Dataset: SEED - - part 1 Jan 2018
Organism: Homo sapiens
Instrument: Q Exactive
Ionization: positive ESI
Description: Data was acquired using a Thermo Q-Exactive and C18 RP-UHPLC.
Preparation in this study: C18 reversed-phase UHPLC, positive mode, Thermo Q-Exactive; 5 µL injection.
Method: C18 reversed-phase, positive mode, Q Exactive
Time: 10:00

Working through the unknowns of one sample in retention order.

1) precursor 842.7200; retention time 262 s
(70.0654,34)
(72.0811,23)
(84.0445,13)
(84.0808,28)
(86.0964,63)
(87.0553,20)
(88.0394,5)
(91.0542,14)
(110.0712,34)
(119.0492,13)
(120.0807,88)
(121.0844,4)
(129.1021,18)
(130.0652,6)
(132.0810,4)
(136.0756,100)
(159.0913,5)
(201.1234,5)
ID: Fragments with one fitting formula: 159.0913 C10H11N2+, 136.0756 C8H10NO+, 130.0652 C9H8N+, 129.1021 C6H13N2O+, 120.0807 C8H10N+, 110.0712 C5H8N3+, 91.0542 C7H7+, 88.0394 C3H6NO2+, 87.0553 C3H7N2O+, 86.0964 C5H12N+, 84.0808 C5H10N+, 84.0445 C4H6NO+, 72.0811 C4H10N+, 70.0654 C4H8N+.

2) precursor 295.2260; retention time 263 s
(67.0545,58) (C5H7+)
(71.0859,53) (C5H11+)
(79.0544,33) (C6H7+)
(81.0698,51) (C6H9+)
(83.0855,27) (C6H11+)
(93.0698,54) (C7H9+)
(95.0855,42) (C7H11+)
(97.1006,36) (C7H13+ (C11H18O3 lost))
(99.0804,29) (C6H11O+ (C12H20O2 lost))
(107.0853,39) (C8H11+ (C10H20O3 lost))
(109.1014,37) (C8H13+ (C10H18O3 lost))
(121.1012,38) (C9H13+ (C9H18O3 lost))
(125.0959,32) (C8H13O+ (C10H18O2 lost))
(147.1166,31) (C11H15+ (C7H16O3 lost))
(151.1116,38) (C10H15O+ (C8H16O2 lost))
(161.1327,27) (C12H17+ (C6H14O3 lost))
(277.2158,100) (C18H29O2+ (H2O lost))
(295.2260,42) (C18H31O3+ (precursor))
ID: C18H31O3+; most likely C18H30O3 as [M+H]+. No structure assigned. Class: Fatty Acyls.

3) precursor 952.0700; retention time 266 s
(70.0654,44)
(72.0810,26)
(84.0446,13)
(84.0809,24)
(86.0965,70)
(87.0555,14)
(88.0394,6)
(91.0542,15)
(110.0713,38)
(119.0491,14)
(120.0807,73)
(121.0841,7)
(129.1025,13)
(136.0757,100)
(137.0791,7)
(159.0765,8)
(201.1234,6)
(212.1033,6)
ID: Fragments with one fitting formula: 159.0765 C6H11N2O3+, 136.0757 C8H10NO+, 129.1025 C6H13N2O+, 120.0807 C8H10N+, 110.0713 C5H8N3+, 91.0542 C7H7+, 88.0394 C3H6NO2+, 87.0555 C3H7N2O+, 86.0965 C5H12N+, 84.0809 C5H10N+, 84.0446 C4H6NO+, 72.0810 C4H10N+, 70.0654 C4H8N+.

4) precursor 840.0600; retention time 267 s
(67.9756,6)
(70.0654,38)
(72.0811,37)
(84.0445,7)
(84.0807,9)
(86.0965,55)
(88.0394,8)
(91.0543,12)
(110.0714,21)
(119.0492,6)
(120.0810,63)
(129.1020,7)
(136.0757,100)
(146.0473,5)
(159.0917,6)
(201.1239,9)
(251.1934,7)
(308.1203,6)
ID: Fragments with one fitting formula: 159.0917 C10H11N2+, 136.0757 C8H10NO+, 120.0810 C8H10N+, 91.0543 C7H7+, 88.0394 C3H6NO2+, 86.0965 C5H12N+, 84.0807 C5H10N+, 84.0445 C4H6NO+, 72.0811 C4H10N+, 70.0654 C4H8N+.

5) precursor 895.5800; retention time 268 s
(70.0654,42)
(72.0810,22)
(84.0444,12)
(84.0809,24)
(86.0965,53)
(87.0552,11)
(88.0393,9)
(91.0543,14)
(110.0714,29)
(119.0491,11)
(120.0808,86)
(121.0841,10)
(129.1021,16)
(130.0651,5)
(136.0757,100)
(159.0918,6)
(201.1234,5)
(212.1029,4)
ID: Fragments with one fitting formula: 159.0918 C10H11N2+, 136.0757 C8H10NO+, 130.0651 C9H8N+, 129.1021 C6H13N2O+, 120.0808 C8H10N+, 91.0543 C7H7+, 88.0393 C3H6NO2+, 87.0552 C3H7N2O+, 86.0965 C5H12N+, 84.0809 C5H10N+, 84.0444 C4H6NO+, 72.0810 C4H10N+, 70.0654 C4H8N+.

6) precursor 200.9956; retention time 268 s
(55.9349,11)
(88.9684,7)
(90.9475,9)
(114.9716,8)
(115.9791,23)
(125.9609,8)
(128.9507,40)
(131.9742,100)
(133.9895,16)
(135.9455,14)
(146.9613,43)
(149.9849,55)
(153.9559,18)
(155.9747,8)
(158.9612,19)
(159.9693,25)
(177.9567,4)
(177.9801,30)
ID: Reads as inorganic or metal-containing ion.

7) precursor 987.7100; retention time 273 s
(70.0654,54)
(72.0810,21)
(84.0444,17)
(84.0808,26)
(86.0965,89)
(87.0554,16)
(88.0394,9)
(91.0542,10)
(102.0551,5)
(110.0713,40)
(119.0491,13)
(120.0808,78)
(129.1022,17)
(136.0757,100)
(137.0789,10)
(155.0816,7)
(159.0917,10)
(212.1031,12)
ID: Fragments with one fitting formula: 159.0917 C10H11N2+, 155.0816 C7H11N2O2+, 136.0757 C8H10NO+, 129.1022 C6H13N2O+, 120.0808 C8H10N+, 91.0542 C7H7+, 88.0394 C3H6NO2+, 87.0554 C3H7N2O+, 86.0965 C5H12N+, 84.0808 C5H10N+, 84.0444 C4H6NO+, 72.0810 C4H10N+, 70.0654 C4H8N+.

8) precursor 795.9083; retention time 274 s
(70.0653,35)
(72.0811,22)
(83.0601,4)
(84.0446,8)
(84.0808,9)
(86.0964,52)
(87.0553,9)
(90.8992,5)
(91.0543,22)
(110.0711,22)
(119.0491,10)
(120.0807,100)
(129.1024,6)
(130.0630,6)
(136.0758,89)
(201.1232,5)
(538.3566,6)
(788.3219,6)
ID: Fragments with one fitting formula: 136.0758 C8H10NO+, 129.1024 C6H13N2O+, 120.0807 C8H10N+, 110.0711 C5H8N3+, 91.0543 C7H7+, 87.0553 C3H7N2O+, 86.0964 C5H12N+, 84.0808 C5H10N+, 84.0446 C4H6NO+, 72.0811 C4H10N+, 70.0653 C4H8N+.

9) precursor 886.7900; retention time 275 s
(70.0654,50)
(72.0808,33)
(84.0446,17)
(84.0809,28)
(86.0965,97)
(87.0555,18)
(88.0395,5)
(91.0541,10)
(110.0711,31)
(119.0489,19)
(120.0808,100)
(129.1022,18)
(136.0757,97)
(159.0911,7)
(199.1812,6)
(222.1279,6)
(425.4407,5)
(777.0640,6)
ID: Fragments with one fitting formula: 159.0911 C10H11N2+, 136.0757 C8H10NO+, 129.1022 C6H13N2O+, 120.0808 C8H10N+, 110.0711 C5H8N3+, 91.0541 C7H7+, 88.0395 C3H6NO2+, 87.0555 C3H7N2O+, 86.0965 C5H12N+, 84.0809 C5H10N+, 84.0446 C4H6NO+, 72.0808 C4H10N+, 70.0654 C4H8N+.

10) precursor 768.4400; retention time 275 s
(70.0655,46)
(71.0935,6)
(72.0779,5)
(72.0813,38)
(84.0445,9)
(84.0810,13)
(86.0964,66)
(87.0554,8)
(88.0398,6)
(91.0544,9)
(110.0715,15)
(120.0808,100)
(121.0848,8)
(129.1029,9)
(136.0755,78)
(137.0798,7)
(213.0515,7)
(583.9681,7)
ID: Fragments with one fitting formula: 136.0755 C8H10NO+, 129.1029 C6H13N2O+, 120.0808 C8H10N+, 91.0544 C7H7+, 88.0398 C3H6NO2+, 87.0554 C3H7N2O+, 86.0964 C5H12N+, 84.0810 C5H10N+, 84.0445 C4H6NO+, 72.0813 C4H10N+, 70.0655 C4H8N+.

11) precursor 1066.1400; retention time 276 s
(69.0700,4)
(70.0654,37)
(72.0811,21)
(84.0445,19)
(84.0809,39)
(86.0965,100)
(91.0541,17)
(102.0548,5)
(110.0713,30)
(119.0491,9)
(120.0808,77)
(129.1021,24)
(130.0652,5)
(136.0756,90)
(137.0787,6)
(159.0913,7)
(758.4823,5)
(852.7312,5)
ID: Fragments with one fitting formula: 159.0913 C10H11N2+, 136.0756 C8H10NO+, 129.1021 C6H13N2O+, 120.0808 C8H10N+, 110.0713 C5H8N3+, 91.0541 C7H7+, 86.0965 C5H12N+, 84.0809 C5H10N+, 84.0445 C4H6NO+, 72.0811 C4H10N+, 70.0654 C4H8N+.

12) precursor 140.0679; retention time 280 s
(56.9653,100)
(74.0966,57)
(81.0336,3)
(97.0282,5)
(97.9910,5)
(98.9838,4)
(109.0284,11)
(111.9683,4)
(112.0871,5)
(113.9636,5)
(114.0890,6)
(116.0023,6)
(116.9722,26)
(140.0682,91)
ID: No confident match or formula.

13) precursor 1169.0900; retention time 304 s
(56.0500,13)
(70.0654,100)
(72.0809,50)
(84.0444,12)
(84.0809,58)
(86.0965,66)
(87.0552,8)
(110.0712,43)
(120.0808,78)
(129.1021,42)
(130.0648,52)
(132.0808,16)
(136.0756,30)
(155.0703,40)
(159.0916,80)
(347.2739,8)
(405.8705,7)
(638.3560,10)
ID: Fragments with one fitting formula: 159.0916 C10H11N2+, 155.0703 C8H11O3+, 136.0756 C8H10NO+, 132.0808 C9H10N+, 130.0648 C9H8N+, 129.1021 C6H13N2O+, 120.0808 C8H10N+, 110.0712 C5H8N3+, 87.0552 C3H7N2O+, 86.0965 C5H12N+, 84.0809 C5H10N+, 84.0444 C4H6NO+, 72.0809 C4H10N+, 70.0654 C4H8N+, 56.0500 C3H6N+.

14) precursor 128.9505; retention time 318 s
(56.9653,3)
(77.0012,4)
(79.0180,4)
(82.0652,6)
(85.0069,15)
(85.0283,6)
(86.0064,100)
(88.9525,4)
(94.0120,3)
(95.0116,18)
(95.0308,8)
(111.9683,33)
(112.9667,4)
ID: No annotation.

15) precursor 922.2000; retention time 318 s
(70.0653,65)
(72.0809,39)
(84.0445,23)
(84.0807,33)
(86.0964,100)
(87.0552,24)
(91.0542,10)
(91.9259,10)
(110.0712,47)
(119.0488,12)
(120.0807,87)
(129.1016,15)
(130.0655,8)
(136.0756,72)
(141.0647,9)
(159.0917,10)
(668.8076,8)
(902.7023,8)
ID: Fragments with one fitting formula: 159.0917 C10H11N2+, 136.0756 C8H10NO+, 130.0655 C9H8N+, 120.0807 C8H10N+, 110.0712 C5H8N3+, 91.0542 C7H7+, 87.0552 C3H7N2O+, 86.0964 C5H12N+, 84.0807 C5H10N+, 84.0445 C4H6NO+, 72.0809 C4H10N+, 70.0653 C4H8N+.

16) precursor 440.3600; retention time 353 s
(57.0704,34) (C4H9+)
(59.0495,3)
(71.0858,41) (C5H11+)
(83.0857,5) (C6H11+)
(85.1013,56) (C6H13+)
(87.0440,4)
(89.0597,100) (C4H9O2+)
(99.1164,5) (C7H15+)
(107.0702,4) (C4H11O3+)
(133.0860,76) (C6H13O3+)
(177.1122,20) (C8H17O4+)
(283.1750,18) (C12H27O7+ (C10H23N lost))
(423.3307,20) (C22H47O7+ (NH3 lost))
ID: Tentatively CCCCCCCCCCOCCOCCOCCOCCOCCOCCO or a related isomer (C22H46O7, [M+NH4]+). Class: Organooxygen compounds.
Ranked candidates for C22H46O7 [M+NH4]+: CCCCCCCCCCOCCOCCOCCOCCOCCOCCO 64%; CC(C)CCCCCCCOCCOCCOCCOCCOCCOCCO 6%; not listed 30%

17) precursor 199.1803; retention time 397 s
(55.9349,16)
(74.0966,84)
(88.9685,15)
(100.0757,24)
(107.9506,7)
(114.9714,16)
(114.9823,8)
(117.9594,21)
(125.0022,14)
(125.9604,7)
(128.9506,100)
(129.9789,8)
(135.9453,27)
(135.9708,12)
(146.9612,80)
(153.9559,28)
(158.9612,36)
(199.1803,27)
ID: Reads as inorganic or metal-containing ion. A better scan would help confirm this.

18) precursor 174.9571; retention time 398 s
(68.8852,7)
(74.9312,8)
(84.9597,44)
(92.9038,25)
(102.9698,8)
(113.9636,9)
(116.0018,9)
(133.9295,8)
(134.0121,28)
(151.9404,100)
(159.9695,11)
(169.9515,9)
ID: Reads as inorganic or metal-containing ion.

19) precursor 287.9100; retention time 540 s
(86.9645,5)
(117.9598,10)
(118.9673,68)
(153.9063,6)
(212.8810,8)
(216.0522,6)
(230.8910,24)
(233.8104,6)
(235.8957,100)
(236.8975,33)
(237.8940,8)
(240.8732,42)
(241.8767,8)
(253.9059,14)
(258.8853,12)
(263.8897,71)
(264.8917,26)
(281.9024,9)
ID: Reads as inorganic or metal-containing ion.

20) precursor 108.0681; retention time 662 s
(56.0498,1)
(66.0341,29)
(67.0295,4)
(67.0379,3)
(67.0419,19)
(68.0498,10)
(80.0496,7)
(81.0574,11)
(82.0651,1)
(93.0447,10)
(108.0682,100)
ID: Precursor loses HCN to 81.0574. Fragments with one fitting formula: 93.0447 C5H5N2+, 80.0496 C5H6N+, 68.0498 C4H6N+, 67.0295 C3H3N2+, 66.0341 C4H4N+.

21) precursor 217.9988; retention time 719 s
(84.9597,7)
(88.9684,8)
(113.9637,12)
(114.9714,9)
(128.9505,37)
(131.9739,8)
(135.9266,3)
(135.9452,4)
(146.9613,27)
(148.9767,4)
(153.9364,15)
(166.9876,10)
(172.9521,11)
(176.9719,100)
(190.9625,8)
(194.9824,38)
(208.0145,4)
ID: Reads as inorganic or metal-containing ion.
